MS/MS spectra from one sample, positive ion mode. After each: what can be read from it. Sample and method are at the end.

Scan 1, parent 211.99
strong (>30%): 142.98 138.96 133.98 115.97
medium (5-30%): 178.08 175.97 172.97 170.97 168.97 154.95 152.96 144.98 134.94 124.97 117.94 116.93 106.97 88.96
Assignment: Reads as inorganic or metal-containing ion. Estimated probability 0.65. Eluted at 107 s.

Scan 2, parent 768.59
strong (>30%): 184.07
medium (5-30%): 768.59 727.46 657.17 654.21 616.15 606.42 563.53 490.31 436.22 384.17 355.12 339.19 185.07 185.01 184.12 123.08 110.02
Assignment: Probably PC O-36:4, C44H82NO7P, as [M+H]+. Estimated probability 0.74. Eluted at 400 s.

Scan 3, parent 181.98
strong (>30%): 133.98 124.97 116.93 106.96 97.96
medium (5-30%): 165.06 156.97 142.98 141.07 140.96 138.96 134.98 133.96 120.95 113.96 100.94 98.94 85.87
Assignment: Reads as inorganic or metal-containing ion. Estimated probability 0.65. Eluted at 135 s.

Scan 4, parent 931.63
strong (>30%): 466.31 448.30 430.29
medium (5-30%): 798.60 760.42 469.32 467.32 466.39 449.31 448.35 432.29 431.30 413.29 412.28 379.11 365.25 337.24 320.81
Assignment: Ion formula C52H87N2O12+; adduct and structure open. This scan alone may not settle the call. Estimated probability 0.97. Eluted at 286 s.
Possible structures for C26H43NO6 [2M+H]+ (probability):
  glycocholic acid, CC(CCC(=O)NCC(=O)O)C1CCC2C3C(O)CC4CC(O)CCC4(C)C3CC(O)C12C, p=0.30
  CC(CCC(=O)NCC(=O)O)C1CCC2C3(O)CCC4CC(O)CCC4(C)C3CC(O)C12C, p=0.14
  glycohyocholic acid, CC(CCC(=O)NCC(=O)O)C1CCC2C3C(O)C(O)C4CC(O)CCC4(C)C3CCC12C, p=0.06
  none of these, p=0.50

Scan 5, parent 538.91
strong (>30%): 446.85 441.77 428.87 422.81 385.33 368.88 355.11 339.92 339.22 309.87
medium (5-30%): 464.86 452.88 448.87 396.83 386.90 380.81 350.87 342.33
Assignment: Reads as inorganic or metal-containing ion. Estimated probability 0.65. Eluted at 92 s.

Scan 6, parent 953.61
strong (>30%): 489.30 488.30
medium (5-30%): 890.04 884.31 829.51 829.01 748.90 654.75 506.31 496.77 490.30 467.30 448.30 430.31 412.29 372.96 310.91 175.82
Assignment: Ion formula probably C52H86N2NaO12+. Estimated probability 0.55. Eluted at 286 s.

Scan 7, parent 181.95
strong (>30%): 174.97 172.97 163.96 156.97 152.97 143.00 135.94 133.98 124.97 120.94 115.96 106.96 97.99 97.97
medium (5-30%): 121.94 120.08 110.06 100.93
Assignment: Reads as inorganic or metal-containing ion. Estimated probability 0.65. Eluted at 120 s.

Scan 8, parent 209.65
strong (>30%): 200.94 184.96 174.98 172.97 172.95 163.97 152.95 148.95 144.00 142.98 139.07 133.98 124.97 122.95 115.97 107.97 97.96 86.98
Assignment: Reads as inorganic or metal-containing ion. Estimated probability 0.65. Eluted at 151 s.

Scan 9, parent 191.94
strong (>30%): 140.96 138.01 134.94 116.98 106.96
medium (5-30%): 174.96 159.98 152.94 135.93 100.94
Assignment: Reads as inorganic or metal-containing ion. Estimated probability 0.65. Eluted at 86 s.

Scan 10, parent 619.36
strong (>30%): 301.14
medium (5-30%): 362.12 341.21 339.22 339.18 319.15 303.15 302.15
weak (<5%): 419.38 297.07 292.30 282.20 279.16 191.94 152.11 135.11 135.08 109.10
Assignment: Likely Desferrioxamine G1, NCCCCCN(O)C(=O)CCC(O)=NCCCCCN(O)C(=O)CCC(O)=NCCCCCN(O)C(=O)CCC(=O)O (C27H50N6O10, [M+H]+). Estimated probability 0.83. Eluted at 402 s.
Possible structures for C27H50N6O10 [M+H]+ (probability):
  Desferrioxamine G1, NCCCCCN(O)C(=O)CCC(O)=NCCCCCN(O)C(=O)CCC(O)=NCCCCCN(O)C(=O)CCC(=O)O, p=0.83
  none of these, p=0.17

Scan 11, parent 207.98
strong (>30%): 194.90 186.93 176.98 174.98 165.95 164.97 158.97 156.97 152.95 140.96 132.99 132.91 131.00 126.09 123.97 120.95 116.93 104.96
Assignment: Reads as inorganic or metal-containing ion. Estimated probability 0.65. Eluted at 166 s.

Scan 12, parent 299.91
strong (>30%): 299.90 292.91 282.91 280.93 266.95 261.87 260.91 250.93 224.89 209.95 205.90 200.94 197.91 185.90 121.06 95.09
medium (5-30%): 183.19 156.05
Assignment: Reads as inorganic or metal-containing ion. Estimated probability 0.65. Eluted at 111 s.

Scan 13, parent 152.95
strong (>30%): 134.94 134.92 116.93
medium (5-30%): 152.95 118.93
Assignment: Reads as inorganic or metal-containing ion. Estimated probability 0.65. Eluted at 299 s.

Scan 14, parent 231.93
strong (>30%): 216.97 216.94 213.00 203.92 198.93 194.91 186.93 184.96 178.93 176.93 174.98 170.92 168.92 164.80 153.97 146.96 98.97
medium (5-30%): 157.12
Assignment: Reads as inorganic or metal-containing ion. Estimated probability 0.65. Eluted at 79 s.

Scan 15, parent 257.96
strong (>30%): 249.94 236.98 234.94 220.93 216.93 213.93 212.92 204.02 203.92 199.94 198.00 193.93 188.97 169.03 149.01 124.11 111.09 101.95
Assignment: Reads as inorganic or metal-containing ion. Estimated probability 0.65. Eluted at 159 s.

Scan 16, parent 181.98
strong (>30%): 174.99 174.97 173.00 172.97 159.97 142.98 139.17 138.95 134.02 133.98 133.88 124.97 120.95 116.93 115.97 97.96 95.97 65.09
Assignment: Reads as inorganic or metal-containing ion. Estimated probability 0.65. Eluted at 233 s.

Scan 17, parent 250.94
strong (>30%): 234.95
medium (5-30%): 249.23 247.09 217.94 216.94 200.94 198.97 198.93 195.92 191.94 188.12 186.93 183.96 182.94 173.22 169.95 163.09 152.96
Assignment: Reads as inorganic or metal-containing ion. Estimated probability 0.65. Eluted at 82 s.

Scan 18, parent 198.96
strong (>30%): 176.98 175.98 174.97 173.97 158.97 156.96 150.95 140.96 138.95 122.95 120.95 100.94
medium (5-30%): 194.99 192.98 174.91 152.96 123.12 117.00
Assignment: Reads as inorganic or metal-containing ion. Estimated probability 0.65. Eluted at 239 s.

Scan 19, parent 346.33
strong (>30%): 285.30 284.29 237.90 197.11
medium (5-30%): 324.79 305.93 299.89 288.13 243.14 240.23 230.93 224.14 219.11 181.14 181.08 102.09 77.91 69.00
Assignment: Ion formula probably C20H44NO3+. Eluted at 261 s.

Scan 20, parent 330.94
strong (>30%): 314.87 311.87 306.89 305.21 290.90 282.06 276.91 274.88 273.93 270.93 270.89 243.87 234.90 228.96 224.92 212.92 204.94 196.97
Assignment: Reads as inorganic or metal-containing ion. Estimated probability 0.65. Eluted at 137 s.

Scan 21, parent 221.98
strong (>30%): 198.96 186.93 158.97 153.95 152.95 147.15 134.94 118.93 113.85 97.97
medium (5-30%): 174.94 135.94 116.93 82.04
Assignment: Reads as inorganic or metal-containing ion. Estimated probability 0.65. Eluted at 77 s.

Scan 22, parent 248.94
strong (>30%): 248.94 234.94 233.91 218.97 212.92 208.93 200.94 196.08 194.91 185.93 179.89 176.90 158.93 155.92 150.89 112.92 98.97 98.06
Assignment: Reads as inorganic or metal-containing ion. Estimated probability 0.65. Eluted at 89 s.

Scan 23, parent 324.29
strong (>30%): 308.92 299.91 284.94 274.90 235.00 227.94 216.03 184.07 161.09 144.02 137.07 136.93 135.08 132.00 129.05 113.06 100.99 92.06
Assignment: Ion formula probably C20H38NO2+. Eluted at 341 s.

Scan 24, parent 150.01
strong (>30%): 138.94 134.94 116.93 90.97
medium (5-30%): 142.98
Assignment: Reads as inorganic or metal-containing ion. Estimated probability 0.65. Eluted at 128 s.

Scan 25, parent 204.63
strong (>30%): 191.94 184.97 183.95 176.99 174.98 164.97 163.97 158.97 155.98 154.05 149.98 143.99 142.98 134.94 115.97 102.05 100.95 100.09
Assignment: Reads as inorganic or metal-containing ion. Estimated probability 0.65. Eluted at 120 s.

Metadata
Organism listed for the study: Bryozoan and Tunicates
Acquired on: maXis
Preparation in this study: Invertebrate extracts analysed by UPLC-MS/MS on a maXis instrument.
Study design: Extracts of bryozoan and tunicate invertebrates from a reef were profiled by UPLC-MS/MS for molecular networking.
Method: UPLC-MS/MS, maXis
Material: invertebrate extract (bryozoan or tunicate)
Dataset: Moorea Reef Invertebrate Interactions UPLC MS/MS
